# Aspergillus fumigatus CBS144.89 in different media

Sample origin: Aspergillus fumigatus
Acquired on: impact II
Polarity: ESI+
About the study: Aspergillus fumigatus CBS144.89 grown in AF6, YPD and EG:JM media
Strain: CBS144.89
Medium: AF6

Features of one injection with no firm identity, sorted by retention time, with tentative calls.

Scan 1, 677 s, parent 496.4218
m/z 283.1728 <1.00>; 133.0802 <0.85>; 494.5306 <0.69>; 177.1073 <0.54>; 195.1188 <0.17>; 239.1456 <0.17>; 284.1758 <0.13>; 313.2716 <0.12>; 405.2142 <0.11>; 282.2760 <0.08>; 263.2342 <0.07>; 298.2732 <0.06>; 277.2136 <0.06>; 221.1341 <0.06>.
Ion formula probably C26H58NO7+. Some main peaks are unassigned, so the spectrum may be mixed.

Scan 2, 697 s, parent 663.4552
m/z 495.2665 <1.00> "C30H40O4P+ (loss of C12H24)"; 551.3298 <0.84> "C34H48O4P+ (loss of C8H16)"; 552.3329 <0.31>; 496.2699 <0.30>; 607.3926 <0.27> "C38H56O4P+ (loss of C4H8)"; 220.1265 <0.25>; 222.1063 <0.17>; 318.2386 <0.16>; 194.1105 <0.14>; 206.1108 <0.14>; 439.2034 <0.12> "C26H32O4P+"; 608.3959 <0.12>; 366.2602 <0.08>; 553.3367 <0.08>.
[M+H]+ of C42H63O4P, probably Tris(2,4-di-tert-butylphenyl)phosphate, CC(C)(C)c1ccc(OP(=O)(Oc2ccc(C(C)(C)C)cc2C(C)(C)C)Oc2ccc(C(C)(C)C)cc2C(C)(C)C)c(C(C)(C)C)c1. (p = 0.80).
Candidates for C42H63O4P [M+H]+, with the chance of each: 80% Tris(2,4-di-tert-butylphenyl)phosphate, CC(C)(C)c1ccc(OP(=O)(Oc2ccc(C(C)(C)C)cc2C(C)(C)C)Oc2ccc(C(C)(C)C)cc2C(C)(C)C)c(C(C)(C)C)c1; 20% other

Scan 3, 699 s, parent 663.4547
m/z 495.2666 <1.00> "C30H40O4P+ (loss of C12H24)"; 551.3293 <0.87> "C34H48O4P+ (loss of C8H16)"; 496.2697 <0.35>; 552.3329 <0.33>; 607.3923 <0.33> "C38H56O4P+ (loss of C4H8)"; 220.1270 <0.20>; 318.2386 <0.15>; 439.2031 <0.14> "C26H32O4P+"; 222.1063 <0.13>; 608.3957 <0.13>; 194.1104 <0.09>; 311.2918 <0.08>; 553.3362 <0.08>; 366.2603 <0.07>.
[M+H]+ of C42H63O4P, probably Tris(2,4-di-tert-butylphenyl)phosphate, CC(C)(C)c1ccc(OP(=O)(Oc2ccc(C(C)(C)C)cc2C(C)(C)C)Oc2ccc(C(C)(C)C)cc2C(C)(C)C)c(C(C)(C)C)c1. Likely class: Organic phosphoric acids and derivatives. (p = 0.81).
Candidates for C42H63O4P [M+H]+, with the chance of each: 81% Tris(2,4-di-tert-butylphenyl)phosphate, CC(C)(C)c1ccc(OP(=O)(Oc2ccc(C(C)(C)C)cc2C(C)(C)C)Oc2ccc(C(C)(C)C)cc2C(C)(C)C)c(C(C)(C)C)c1; 19% other

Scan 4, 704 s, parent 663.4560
m/z 495.2666 <1.00> "C30H40O4P+ (loss of C12H24)"; 551.3295 <0.85> "C34H48O4P+ (loss of C8H16)"; 552.3330 <0.33>; 496.2705 <0.31>; 607.3926 <0.29> "C38H56O4P+ (loss of C4H8)"; 220.1267 <0.20>; 439.2035 <0.13> "C26H32O4P+"; 608.3959 <0.13>; 318.2388 <0.10>; 222.1060 <0.08>; 553.3358 <0.08>; 497.2733 <0.06>; 180.0943 <0.05>; 366.2605 <0.05>.
[M+H]+ of C42H63O4P, probably Tris(2,4-di-tert-butylphenyl)phosphate, CC(C)(C)c1ccc(OP(=O)(Oc2ccc(C(C)(C)C)cc2C(C)(C)C)Oc2ccc(C(C)(C)C)cc2C(C)(C)C)c(C(C)(C)C)c1. (p = 0.81).
Candidates for C42H63O4P [M+H]+, with the chance of each: 81% Tris(2,4-di-tert-butylphenyl)phosphate, CC(C)(C)c1ccc(OP(=O)(Oc2ccc(C(C)(C)C)cc2C(C)(C)C)Oc2ccc(C(C)(C)C)cc2C(C)(C)C)c(C(C)(C)C)c1; 19% other

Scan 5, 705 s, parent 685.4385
m/z 685.4373 <1.00>; 552.3336 <0.25> "C32H50NaO4P+•"; 608.3961 <0.20> "C36H58NaO4P+•"; 496.2702 <0.14> "C28H42NaO4P+•"; 553.3362 <0.09>; 609.3990 <0.08>; 495.2669 <0.08> "C30H40O4P+ (loss of C12H23Na)"; 551.3299 <0.06> "C34H48O4P+ (loss of C8H15Na)"; 664.4577 <0.05>; 497.2739 <0.04>; 283.2613 <0.03>; 177.1072 <0.03>; 318.2386 <0.03>; 549.5259 <0.02>.
[M+Na]+ of C42H63O4P, probably Tris(2,4-di-tert-butylphenyl)phosphate, CC(C)(C)c1ccc(OP(=O)(Oc2ccc(C(C)(C)C)cc2C(C)(C)C)Oc2ccc(C(C)(C)C)cc2C(C)(C)C)c(C(C)(C)C)c1. This ion alone may not settle the call. (p = 0.74)

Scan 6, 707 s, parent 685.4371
m/z 685.4371 <1.00>; 552.3330 <0.26> "C32H50NaO4P+•"; 496.2693 <0.18>; 608.3958 <0.17> "C36H58NaO4P+•"; 553.3365 <0.10>; 609.3985 <0.08>; 551.3296 <0.06> "C34H48O4P+ (loss of C8H15Na)"; 495.2664 <0.05> "C30H40O4P+ (loss of C12H23Na)"; 664.4591 <0.05>; 497.2727 <0.05>; 665.4630 <0.03>; 607.3932 <0.03>; 318.2385 <0.02>; 283.2612 <0.02>.
Ion C42H63NaO4P+, likely [M+Na]+ of C42H63O4P; structure open. (p = 0.75).
Candidates for C42H63O4P [M+Na]+, with the chance of each: 30% Tris(2,4-di-tert-butylphenyl)phosphate, CC(C)(C)c1ccc(OP(=O)(Oc2ccc(C(C)(C)C)cc2C(C)(C)C)Oc2ccc(C(C)(C)C)cc2C(C)(C)C)c(C(C)(C)C)c1; 70% other

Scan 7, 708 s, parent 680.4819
m/z 551.3295 <1.00> "C34H48O4P+ (loss of C8H19N)"; 607.3926 <0.83> "C38H56O4P+ (loss of C4H11N)"; 495.2664 <0.49> "C30H40O4P+ (loss of C12H27N)"; 608.3957 <0.36>; 552.3331 <0.35>; 663.4558 <0.25>; 496.2702 <0.16>; 664.4589 <0.12>; 609.3986 <0.09>; 553.3367 <0.07>; 366.2609 <0.05>.
[M+NH4]+ of C42H63O4P, probably Tris(2,4-di-tert-butylphenyl)phosphate, CC(C)(C)c1ccc(OP(=O)(Oc2ccc(C(C)(C)C)cc2C(C)(C)C)Oc2ccc(C(C)(C)C)cc2C(C)(C)C)c(C(C)(C)C)c1. (p = 0.80).
Candidates for C42H63O4P [M+NH4]+, with the chance of each: 80% Tris(2,4-di-tert-butylphenyl)phosphate, CC(C)(C)c1ccc(OP(=O)(Oc2ccc(C(C)(C)C)cc2C(C)(C)C)Oc2ccc(C(C)(C)C)cc2C(C)(C)C)c(C(C)(C)C)c1; 20% other

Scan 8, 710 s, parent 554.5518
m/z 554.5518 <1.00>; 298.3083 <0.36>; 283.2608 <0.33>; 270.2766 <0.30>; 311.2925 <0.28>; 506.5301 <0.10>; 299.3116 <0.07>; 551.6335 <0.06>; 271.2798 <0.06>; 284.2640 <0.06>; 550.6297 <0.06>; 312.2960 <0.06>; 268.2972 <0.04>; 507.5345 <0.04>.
The ion is C35H72NO3+.

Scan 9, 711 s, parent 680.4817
m/z 551.3295 <1.00> "C34H48O4P+ (loss of C8H19N)"; 607.3925 <0.84> "C38H56O4P+ (loss of C4H11N)"; 495.2663 <0.47> "C30H40O4P+ (loss of C12H27N)"; 552.3328 <0.36>; 608.3958 <0.34>; 663.4550 <0.26> "C42H64O4P+ (loss of NH3)"; 496.2696 <0.15>; 664.4582 <0.12>; 609.3994 <0.08>; 553.3362 <0.07>; 665.4619 <0.04>; 366.2607 <0.03>; 439.2030 <0.03>.
[M+NH4]+ of C42H63O4P, probably Tris(2,4-di-tert-butylphenyl)phosphate, CC(C)(C)c1ccc(OP(=O)(Oc2ccc(C(C)(C)C)cc2C(C)(C)C)Oc2ccc(C(C)(C)C)cc2C(C)(C)C)c(C(C)(C)C)c1. Likely class: Organic phosphoric acids and derivatives. (p = 0.80).
Candidates for C42H63O4P [M+NH4]+, with the chance of each: 80% Tris(2,4-di-tert-butylphenyl)phosphate, CC(C)(C)c1ccc(OP(=O)(Oc2ccc(C(C)(C)C)cc2C(C)(C)C)Oc2ccc(C(C)(C)C)cc2C(C)(C)C)c(C(C)(C)C)c1; 20% other

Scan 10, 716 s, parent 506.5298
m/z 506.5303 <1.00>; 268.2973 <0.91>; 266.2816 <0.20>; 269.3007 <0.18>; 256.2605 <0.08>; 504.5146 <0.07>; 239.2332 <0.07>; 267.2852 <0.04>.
Ion formula probably C34H68NO+.

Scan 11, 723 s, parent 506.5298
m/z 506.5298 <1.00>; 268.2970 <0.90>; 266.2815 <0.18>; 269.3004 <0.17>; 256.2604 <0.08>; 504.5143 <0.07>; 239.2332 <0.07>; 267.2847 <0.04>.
Ion formula probably C34H68NO+. Some main peaks are unassigned, so the spectrum may be mixed.

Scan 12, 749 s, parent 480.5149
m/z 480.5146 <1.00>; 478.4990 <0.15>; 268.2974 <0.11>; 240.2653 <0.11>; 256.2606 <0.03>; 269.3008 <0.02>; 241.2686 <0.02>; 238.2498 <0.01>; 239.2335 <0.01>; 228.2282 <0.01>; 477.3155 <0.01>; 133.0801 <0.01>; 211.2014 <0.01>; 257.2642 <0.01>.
Ion formula probably C32H66NO+.

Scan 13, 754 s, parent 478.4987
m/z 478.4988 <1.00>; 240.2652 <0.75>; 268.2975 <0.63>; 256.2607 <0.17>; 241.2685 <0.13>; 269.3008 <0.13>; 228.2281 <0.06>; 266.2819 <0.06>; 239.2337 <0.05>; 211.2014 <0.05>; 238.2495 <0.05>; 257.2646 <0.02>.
Ion formula probably C32H64NO+.

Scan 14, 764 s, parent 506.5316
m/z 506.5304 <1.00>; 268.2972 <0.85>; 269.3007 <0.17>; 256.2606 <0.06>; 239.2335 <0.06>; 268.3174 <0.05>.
Ion formula probably C34H68NO+.

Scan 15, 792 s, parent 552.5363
m/z 506.5301 <1.00> "C34H68NO+ (loss of CH2O2)"; 507.5336 <0.36>; 268.2974 <0.33>; 550.6296 <0.15>; 508.5369 <0.07>; 269.3005 <0.06>; 429.3187 <0.04>.
Ion C35H70NO3+, likely [M+H]+ of C35H69NO3; structure open. (p = 0.79)

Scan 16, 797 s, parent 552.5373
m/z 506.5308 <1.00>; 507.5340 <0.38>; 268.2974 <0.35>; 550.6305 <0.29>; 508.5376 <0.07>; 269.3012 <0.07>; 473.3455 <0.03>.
Ion C35H70NO3+, likely [M+H]+ of C35H69NO3; structure open.

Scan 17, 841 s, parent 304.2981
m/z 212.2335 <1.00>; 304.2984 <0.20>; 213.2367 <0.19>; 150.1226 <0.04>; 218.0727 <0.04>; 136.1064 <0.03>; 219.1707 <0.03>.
Ion formula probably C21H38N+. A better scan would help confirm this. Some main peaks are unassigned, so the spectrum may be mixed.

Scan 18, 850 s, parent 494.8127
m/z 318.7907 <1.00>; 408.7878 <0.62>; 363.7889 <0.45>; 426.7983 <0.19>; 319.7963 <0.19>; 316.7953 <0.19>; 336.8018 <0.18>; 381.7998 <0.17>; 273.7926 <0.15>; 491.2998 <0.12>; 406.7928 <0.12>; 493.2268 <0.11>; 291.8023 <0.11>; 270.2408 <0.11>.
Reads as inorganic or metal-containing ion. (p = 0.80)

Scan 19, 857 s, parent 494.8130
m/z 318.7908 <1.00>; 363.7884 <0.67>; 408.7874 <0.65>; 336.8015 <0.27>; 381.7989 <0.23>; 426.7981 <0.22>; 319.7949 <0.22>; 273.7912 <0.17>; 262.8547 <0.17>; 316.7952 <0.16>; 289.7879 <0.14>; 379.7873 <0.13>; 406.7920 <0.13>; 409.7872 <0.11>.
Reads as inorganic or metal-containing ion. (p = 0.80)

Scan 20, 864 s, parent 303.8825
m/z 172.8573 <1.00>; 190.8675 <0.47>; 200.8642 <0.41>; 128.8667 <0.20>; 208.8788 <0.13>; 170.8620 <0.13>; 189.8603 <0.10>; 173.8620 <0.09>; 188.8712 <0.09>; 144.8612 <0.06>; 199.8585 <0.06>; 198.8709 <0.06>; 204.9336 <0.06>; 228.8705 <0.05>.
Reads as inorganic or metal-containing ion. (p = 0.80)
